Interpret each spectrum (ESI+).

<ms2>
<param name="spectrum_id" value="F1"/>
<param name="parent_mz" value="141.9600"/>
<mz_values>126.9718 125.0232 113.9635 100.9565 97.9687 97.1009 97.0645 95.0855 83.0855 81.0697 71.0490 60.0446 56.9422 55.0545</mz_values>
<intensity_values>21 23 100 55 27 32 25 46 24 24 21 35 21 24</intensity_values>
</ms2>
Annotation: No confident match or formula. RT = 356 s

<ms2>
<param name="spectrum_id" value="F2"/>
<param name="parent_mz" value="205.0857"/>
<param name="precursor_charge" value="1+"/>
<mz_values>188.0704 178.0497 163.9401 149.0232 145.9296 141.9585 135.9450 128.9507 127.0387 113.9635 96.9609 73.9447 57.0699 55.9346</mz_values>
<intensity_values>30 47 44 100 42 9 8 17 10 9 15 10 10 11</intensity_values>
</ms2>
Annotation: Best ion formula, uncertain: C12H13O3+. Some main peaks are unassigned, so the spectrum may be mixed. RT = 357 s

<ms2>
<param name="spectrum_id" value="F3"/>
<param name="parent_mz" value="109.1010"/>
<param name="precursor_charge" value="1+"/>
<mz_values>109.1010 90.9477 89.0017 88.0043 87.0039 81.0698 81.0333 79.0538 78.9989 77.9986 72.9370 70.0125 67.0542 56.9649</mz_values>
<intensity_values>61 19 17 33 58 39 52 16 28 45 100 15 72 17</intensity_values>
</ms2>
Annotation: Best ion formula, uncertain: C8H13+. Some main peaks are unassigned, so the spectrum may be mixed. RT = 358 s

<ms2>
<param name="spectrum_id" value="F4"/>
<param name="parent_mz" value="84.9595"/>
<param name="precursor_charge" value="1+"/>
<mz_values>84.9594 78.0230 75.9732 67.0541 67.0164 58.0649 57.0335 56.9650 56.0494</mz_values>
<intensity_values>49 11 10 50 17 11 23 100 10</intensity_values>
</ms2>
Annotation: Losses from the precursor: CO to 56.9650. RT = 359 s

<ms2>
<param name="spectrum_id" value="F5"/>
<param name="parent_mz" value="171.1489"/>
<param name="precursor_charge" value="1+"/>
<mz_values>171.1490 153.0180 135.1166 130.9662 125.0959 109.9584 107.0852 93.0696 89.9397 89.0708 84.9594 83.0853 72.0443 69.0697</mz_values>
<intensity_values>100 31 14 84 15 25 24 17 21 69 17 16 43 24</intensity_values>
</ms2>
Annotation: Ion formula C9H19N2O+; adduct and structure open. RT = 359 s

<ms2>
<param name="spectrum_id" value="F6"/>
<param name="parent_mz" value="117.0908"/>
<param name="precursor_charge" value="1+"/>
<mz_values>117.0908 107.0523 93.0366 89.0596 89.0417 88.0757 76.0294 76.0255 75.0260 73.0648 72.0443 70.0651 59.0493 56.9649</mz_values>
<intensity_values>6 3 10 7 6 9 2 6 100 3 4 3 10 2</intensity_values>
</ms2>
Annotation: Ion formula C6H13O2+; adduct and structure open. This scan alone may not settle the call. Some main peaks are unassigned, so the spectrum may be mixed. RT = 360 s

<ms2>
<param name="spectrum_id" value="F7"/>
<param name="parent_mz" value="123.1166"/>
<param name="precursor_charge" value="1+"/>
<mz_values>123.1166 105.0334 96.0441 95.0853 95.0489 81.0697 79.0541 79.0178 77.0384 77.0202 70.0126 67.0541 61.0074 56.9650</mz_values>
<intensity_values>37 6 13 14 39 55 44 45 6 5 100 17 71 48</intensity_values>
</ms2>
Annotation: Best ion formula, uncertain: C9H15+. May be an in-source fragment. RT = 361 s

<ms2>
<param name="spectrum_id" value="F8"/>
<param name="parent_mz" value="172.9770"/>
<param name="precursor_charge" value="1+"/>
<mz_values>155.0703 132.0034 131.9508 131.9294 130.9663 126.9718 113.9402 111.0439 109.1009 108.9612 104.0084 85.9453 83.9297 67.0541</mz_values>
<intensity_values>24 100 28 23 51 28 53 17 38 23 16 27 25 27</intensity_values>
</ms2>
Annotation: Reads as iron adduct ion (FeC4H7NO3+). Confidence 0.96. RT = 361 s

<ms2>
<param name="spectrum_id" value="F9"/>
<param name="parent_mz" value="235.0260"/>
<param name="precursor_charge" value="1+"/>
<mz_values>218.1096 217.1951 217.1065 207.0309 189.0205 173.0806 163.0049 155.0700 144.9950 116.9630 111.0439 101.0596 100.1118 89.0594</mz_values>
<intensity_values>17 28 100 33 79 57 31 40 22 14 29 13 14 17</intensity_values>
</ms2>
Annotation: Losses from the precursor: CO to 207.0309, CH2O2 to 189.0205, SO3 to 155.0700. Fragments with one fitting formula: 89.0594 C4H9O2+. Possible markers: 89.0594 (polyethylene glycol unit). RT = 361 s

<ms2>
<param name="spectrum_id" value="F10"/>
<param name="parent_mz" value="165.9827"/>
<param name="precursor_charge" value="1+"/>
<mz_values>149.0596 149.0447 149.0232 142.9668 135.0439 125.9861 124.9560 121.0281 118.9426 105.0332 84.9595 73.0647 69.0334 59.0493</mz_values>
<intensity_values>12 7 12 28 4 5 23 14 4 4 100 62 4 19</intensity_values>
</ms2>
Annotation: Likely inorganic or metal-containing ion. This scan alone may not settle the call. Confidence 0.78. RT = 364 s

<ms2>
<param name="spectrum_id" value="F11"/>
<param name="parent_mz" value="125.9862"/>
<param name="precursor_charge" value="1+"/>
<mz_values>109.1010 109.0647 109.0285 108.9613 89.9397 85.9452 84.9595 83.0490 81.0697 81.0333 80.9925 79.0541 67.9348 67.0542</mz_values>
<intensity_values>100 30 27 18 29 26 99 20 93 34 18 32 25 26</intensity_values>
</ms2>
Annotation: Unknown. RT = 365 s

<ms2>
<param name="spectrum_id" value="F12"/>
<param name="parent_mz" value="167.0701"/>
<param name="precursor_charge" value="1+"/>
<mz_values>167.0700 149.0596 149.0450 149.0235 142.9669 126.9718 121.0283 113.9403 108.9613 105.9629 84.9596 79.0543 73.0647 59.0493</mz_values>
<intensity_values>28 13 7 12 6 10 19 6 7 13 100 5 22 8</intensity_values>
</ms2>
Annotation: Ion formula C9H11O3+; adduct and structure open. May be an in-source fragment. Some main peaks are unassigned, so the spectrum may be mixed. RT = 366 s

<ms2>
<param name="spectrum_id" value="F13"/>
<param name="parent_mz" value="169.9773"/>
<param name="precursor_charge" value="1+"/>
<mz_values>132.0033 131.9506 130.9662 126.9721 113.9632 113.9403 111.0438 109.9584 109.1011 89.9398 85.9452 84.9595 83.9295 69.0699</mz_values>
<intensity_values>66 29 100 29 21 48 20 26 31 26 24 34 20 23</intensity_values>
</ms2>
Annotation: Reads as iron adduct ion (FeC4H6N2O2+). Confidence 0.97. RT = 366 s

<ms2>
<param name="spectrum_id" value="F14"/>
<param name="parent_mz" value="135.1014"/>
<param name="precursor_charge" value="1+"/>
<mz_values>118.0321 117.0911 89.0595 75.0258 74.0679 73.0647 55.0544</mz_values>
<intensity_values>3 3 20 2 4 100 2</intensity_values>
<label>"" "" "C4H9O2+" "" "" "C4H9O+ from *CCOCC" ""</label>
</ms2>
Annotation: Likely 2-(2-Ethoxyethoxy)ethanol, CCOCCOCCO (C6H14O3, [M+H]+). Likely class: Organooxygen compounds. Confidence 0.80. RT = 368 s.
Ranked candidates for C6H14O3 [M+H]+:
2-(2-Ethoxyethoxy)ethanol, CCOCCOCCO 0.80
something else 0.20

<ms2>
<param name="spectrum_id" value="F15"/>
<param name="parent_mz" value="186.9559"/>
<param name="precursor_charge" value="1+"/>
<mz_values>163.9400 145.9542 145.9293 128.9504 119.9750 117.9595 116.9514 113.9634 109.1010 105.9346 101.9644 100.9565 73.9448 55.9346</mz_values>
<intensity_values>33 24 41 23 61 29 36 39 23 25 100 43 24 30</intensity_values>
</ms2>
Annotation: Likely inorganic or metal-containing ion. Confidence 0.80. RT = 368 s

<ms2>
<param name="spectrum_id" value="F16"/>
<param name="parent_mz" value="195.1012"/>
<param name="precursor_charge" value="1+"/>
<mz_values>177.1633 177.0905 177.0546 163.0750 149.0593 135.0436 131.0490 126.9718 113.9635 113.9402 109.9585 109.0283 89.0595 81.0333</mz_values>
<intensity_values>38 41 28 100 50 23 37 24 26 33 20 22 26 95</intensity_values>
<label>"" "C11H13O2+" "" "C10H11O2+" "C9H9O2+" "C8H7O2+" "C9H7O+" "" "" "" "" "C6H5O2+" "" "C5H5O+"</label>
</ms2>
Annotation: Likely formula C11H14O3 ([M+H]+, ion C11H15O3+). Confidence 0.88. RT = 368 s

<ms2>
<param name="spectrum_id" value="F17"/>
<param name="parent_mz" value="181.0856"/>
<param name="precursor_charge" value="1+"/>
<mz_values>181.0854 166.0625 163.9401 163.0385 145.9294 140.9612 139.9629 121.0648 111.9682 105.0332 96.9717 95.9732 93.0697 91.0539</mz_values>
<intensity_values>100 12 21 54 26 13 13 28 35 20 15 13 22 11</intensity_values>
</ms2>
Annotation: Likely formula C10H12O3 ([M+H]+, ion C10H13O3+). RT = 368 s

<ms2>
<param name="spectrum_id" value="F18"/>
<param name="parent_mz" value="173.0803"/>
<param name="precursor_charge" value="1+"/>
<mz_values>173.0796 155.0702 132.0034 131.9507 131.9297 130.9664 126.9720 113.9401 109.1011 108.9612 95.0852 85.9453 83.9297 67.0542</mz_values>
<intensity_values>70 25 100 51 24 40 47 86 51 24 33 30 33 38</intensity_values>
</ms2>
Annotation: Best ion formula, uncertain: C8H13O4+. The call may need more than this one scan. Some main peaks are unassigned, so the spectrum may be mixed. RT = 369 s

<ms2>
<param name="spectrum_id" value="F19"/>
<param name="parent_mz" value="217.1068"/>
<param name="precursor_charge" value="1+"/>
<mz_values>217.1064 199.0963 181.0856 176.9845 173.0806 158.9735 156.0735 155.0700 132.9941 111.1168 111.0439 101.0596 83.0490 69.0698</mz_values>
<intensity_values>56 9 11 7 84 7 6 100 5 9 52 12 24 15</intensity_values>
<label>"C10H17O5+ (precursor)" "C10H15O4+" "C10H13O3+" "" "C8H13O4+" "" "" "C8H11O3+" "" "C8H15+" "C6H7O2+" "C5H9O2+" "C5H7O+" "C5H9+"</label>
</ms2>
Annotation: [M+H]+ of C10H16O5; best candidate, uncertain: Lactone G (AA-DEG), O=C1CCCCC(=O)OCCOCCO1. Confidence 0.60. RT = 372 s.
Ranked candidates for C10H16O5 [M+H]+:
Lactone G (AA-DEG), O=C1CCCCC(=O)OCCOCCO1 0.60
something else 0.40

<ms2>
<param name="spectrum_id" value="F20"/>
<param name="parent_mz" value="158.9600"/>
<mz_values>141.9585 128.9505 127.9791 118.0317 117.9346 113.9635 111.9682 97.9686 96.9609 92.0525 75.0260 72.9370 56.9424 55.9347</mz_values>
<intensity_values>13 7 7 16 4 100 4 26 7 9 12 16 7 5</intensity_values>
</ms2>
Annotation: Likely inorganic or metal-containing ion. Confidence 0.80. RT = 372 s

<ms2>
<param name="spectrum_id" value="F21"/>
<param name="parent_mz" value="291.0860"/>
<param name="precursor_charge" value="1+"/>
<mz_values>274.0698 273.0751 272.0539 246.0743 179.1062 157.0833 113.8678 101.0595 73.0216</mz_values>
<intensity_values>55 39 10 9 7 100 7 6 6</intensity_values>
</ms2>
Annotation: Ion formula C15H15O6+; adduct and structure open. This scan alone may not settle the call. Some main peaks are unassigned, so the spectrum may be mixed. RT = 374 s

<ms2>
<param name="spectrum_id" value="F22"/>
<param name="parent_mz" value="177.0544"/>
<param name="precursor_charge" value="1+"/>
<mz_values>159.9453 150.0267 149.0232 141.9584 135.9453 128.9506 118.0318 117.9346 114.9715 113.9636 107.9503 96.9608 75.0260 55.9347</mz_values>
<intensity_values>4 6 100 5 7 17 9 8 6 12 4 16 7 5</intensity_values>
<label>"" "" "C8H5O3+" "" "" "" "" "" "" "" "" "" "" ""</label>
</ms2>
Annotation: [M+H-H2O]+ of C10H10O4; probably Monoethyl phthalate, CCOC(=O)c1ccccc1C(=O)O or a near isomer. Confidence 0.78. RT = 375 s.
Ranked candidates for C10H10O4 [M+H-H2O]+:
Monoethyl phthalate, CCOC(=O)c1ccccc1C(=O)O 0.26
something else 0.74

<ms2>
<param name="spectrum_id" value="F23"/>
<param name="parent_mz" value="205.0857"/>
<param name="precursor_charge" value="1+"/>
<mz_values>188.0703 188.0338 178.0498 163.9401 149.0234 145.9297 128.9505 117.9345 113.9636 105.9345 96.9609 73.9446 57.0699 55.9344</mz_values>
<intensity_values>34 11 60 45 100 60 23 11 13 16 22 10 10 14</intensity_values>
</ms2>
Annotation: Tentatively Monobutyl phthalate, CCCCOC(=O)c1ccccc1C(=O)O or a related isomer (C12H14O4, [M+H-H2O]+). Some main peaks are unassigned, so the spectrum may be mixed. RT = 377 s

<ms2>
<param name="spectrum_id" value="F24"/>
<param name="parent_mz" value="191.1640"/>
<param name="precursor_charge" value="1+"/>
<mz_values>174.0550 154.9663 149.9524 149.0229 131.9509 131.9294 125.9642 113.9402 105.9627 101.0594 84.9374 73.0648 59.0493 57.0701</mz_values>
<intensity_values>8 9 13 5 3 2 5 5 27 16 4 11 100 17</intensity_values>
<label>"" "" "" "" "" "" "" "" "" "C5H9O2+" "" "C4H9O+" "C3H7O+" "C4H9+"</label>
</ms2>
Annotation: Likely formula C10H22O3 ([M+H]+, ion C10H23O3+). Confidence 0.82. RT = 379 s.
Ranked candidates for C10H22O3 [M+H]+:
1-(1-butoxypropan-2-yloxy)propan-2-ol, CCCCOCC(C)OCC(C)O 0.18
2-(2-butoxypropoxy)propan-1-ol, CCCCOC(C)COC(C)CO 0.05
something else 0.77

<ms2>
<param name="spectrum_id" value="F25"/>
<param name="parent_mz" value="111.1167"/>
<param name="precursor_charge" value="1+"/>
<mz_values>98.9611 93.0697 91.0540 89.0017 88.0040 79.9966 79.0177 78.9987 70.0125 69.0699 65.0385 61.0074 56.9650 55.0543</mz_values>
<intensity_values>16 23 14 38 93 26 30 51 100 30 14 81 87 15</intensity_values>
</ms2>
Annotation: Best ion formula, uncertain: C8H15+. May be an in-source fragment. Some main peaks are unassigned, so the spectrum may be mixed. RT = 379 s

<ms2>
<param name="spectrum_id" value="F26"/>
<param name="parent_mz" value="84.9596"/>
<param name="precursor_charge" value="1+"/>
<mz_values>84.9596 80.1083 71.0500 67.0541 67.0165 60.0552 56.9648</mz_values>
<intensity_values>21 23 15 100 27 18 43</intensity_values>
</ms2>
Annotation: Losses from the precursor: CO to 56.9648. RT = 380 s

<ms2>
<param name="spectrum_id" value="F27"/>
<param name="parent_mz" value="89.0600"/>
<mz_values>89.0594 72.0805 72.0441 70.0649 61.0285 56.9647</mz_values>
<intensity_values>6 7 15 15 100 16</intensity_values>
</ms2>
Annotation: Losses from the precursor: C2H4 to 61.0285. Fragments with one fitting formula: 61.0285 C2H5O2+. RT = 381 s

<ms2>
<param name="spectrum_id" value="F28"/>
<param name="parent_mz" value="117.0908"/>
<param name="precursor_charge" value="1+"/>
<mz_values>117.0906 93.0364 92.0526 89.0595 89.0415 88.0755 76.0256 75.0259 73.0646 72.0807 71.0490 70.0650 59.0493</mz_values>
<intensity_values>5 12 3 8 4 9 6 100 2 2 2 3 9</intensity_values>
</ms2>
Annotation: Best ion formula, uncertain: C6H13O2+. Another ion of the same compound would help confirm this. Some main peaks are unassigned, so the spectrum may be mixed. RT = 381 s

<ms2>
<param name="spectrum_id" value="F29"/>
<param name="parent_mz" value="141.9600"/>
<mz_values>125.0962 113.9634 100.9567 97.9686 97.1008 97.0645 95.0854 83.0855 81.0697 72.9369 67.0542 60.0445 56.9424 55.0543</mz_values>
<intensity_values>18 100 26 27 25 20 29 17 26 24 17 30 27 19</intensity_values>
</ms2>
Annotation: Unassigned. RT = 381 s

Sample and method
The study covers: Bacteria, Fungi
Acquired on: Q Exactive Plus
Extract: 50% methanol soak
Material: wood shavings extract
Method: reverse phase LC-MS/MS, Q Exactive Plus
Title: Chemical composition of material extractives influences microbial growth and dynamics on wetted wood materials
